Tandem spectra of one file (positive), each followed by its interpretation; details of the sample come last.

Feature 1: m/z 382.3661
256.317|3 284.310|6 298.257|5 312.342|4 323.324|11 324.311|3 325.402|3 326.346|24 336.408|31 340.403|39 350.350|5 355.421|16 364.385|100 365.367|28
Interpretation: Composition C24H48NO2+; not identified further. This scan alone may not settle the call. tR 1598 s.

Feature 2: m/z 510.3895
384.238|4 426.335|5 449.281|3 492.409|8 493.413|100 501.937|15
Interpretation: Composition C26H57NO6P+; not identified further. This scan alone may not settle the call. Much of the strong signal is not assigned to this ion. tR 1584 s.

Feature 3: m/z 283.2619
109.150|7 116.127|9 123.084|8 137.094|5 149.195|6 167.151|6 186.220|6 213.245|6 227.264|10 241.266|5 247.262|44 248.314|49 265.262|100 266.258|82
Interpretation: Best ion formula, uncertain: C18H35O2+. Another ion of the same compound would help confirm this. tR 1597 s.

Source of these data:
Organism: Homo sapiens
Acquired on: LTQ Orbitrap Velos
Run details: extract: MPLEx chloroform phase (lipids); time: 24 h; treatment: icMERS-CoV infection; method: lipidomics, positive mode, HSS T3 column, LTQ Orbitrap Velos; material: primary human microvascular endothelial cells
Title: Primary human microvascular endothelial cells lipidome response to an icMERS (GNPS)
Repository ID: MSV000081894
